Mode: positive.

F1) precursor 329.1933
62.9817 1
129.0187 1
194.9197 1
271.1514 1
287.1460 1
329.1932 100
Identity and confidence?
Ion formula probably C15H30NaO6+. Estimated probability 0.52. Retention 22.5 min.
Assigned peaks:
129.0187 = C5H5O4+
271.1514 = C12H24NaO5+
287.1460 = C12H24NaO6+
329.1932 = C15H30NaO6+ precursor

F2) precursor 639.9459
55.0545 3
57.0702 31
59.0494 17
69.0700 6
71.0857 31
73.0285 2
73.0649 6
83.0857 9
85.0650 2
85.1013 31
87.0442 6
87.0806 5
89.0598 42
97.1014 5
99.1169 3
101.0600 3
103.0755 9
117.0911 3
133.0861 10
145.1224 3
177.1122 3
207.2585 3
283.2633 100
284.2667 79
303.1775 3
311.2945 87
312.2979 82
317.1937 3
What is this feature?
Small ions: 133.0861 C6H13O3+, 103.0755 C5H11O2+, 89.0598 C4H9O2+, 87.0442 C4H7O2+, 85.1013 C6H13+, 83.0857 C6H11+, 73.0649 C4H9O+, 71.0857 C5H11+, 69.0700 C5H9+, 59.0494 C3H7O+, 57.0702 C4H9+. Often a marker: 89.0598 (polyethylene glycol unit); isomers are possible. Retention 21.0 min.

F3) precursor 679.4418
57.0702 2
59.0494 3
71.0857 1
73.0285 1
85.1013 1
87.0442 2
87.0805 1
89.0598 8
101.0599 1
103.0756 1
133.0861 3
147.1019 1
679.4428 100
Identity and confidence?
Formula candidates: C38H63O10+ (100% of fragment height). If right, neutral C38H62O10, [M+H]+. If C38H63O10+: fragments: 147.1019 C7H15O3+, 103.0756 C5H11O2+, 101.0599 C5H9O2+, 87.0805 C5H11O+, 87.0442 C4H7O2+, 85.1013 C6H13+, 73.0285 C3H5O2+, 71.0857 C5H11+, 59.0494 C3H7O+, 57.0702 C4H9+. Retention 20.9 min.

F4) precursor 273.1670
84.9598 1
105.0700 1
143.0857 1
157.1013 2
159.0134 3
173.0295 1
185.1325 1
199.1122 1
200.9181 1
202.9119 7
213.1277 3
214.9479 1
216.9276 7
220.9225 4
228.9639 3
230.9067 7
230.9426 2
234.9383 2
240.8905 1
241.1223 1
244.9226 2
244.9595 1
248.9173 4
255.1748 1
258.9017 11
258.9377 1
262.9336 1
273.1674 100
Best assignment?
Small ions: 157.1013 C12H13+, 143.0857 C11H11+, 105.0700 C8H9+. Retention 25.2 min.

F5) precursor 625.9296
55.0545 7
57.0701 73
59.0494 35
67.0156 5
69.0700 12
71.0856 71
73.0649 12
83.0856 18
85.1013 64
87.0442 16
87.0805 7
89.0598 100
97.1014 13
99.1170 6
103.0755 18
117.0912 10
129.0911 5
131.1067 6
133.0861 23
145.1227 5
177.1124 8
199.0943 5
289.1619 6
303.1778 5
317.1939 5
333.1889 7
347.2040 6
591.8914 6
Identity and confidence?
Small ions: 145.1227 C8H17O2+, 133.0861 C6H13O3+, 117.0912 C6H13O2+, 103.0755 C5H11O2+, 99.1170 C7H15+, 97.1014 C7H13+, 89.0598 C4H9O2+, 87.0442 C4H7O2+, 85.1013 C6H13+, 83.0856 C6H11+, 73.0649 C4H9O+, 71.0856 C5H11+, 69.0700 C5H9+, 59.0494 C3H7O+, 57.0701 C4H9+, 55.0545 C4H7+. Often a marker: 133.0861 (polyethylene glycol unit), 89.0598 (polyethylene glycol unit); isomers are possible. Retention 20.8 min.

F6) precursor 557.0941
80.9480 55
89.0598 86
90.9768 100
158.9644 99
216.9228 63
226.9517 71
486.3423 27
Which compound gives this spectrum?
Reads as inorganic or metal-containing ion. Estimated probability 0.80. Retention 24.0 min.

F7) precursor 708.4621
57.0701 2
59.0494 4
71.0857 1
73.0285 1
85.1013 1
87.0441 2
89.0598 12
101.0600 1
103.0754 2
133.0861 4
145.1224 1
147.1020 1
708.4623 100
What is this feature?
Formula candidates: C39H67NO8P+ (100% of fragment height). Small ions: 147.1020 C7H15O3+, 133.0861 C6H13O3+, 101.0600 C5H9O2+, 89.0598 C4H9O2+, 87.0441 C4H7O2+, 85.1013 C6H13+, 73.0285 C3H5O2+, 71.0857 C5H11+, 59.0494 C3H7O+, 57.0701 C4H9+. Often a marker: 133.0861 (polyethylene glycol unit), 89.0598 (polyethylene glycol unit); isomers are possible. Retention 20.9 min.

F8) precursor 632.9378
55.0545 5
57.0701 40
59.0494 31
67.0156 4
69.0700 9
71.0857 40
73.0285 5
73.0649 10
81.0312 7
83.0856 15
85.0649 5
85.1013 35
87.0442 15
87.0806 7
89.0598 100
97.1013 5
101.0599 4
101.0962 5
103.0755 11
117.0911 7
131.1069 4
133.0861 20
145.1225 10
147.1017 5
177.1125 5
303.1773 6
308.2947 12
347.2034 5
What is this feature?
Small ions: 133.0861 C6H13O3+, 103.0755 C5H11O2+, 101.0962 C6H13O+, 89.0598 C4H9O2+, 87.0806 C5H11O+, 87.0442 C4H7O2+, 85.1013 C6H13+, 83.0856 C6H11+, 73.0649 C4H9O+, 73.0285 C3H5O2+, 71.0857 C5H11+, 69.0700 C5H9+, 59.0494 C3H7O+, 57.0701 C4H9+, 55.0545 C4H7+. Often a marker: 133.0861 (polyethylene glycol unit), 89.0598 (polyethylene glycol unit); isomers are possible. Retention 20.7 min.

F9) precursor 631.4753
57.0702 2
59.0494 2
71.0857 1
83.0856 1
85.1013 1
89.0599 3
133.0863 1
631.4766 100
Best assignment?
Tentatively CCCCCCCCCCCCCCCCOCC(C)OCCOCCOCCOCCOCCOCCOCCO or a related isomer (C33H68O9, [M+Na]+). Another ion of the same compound would help confirm this. Estimated probability 0.51. Retention 21.8 min.
Assigned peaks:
57.0702 = C4H9+
59.0494 = C3H7O+
71.0857 = C5H11+
83.0856 = C6H11+
85.1013 = C6H13+
631.4766 = C33H68NaO9+ precursor

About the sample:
MS platform: Q Exactive HF
Preparation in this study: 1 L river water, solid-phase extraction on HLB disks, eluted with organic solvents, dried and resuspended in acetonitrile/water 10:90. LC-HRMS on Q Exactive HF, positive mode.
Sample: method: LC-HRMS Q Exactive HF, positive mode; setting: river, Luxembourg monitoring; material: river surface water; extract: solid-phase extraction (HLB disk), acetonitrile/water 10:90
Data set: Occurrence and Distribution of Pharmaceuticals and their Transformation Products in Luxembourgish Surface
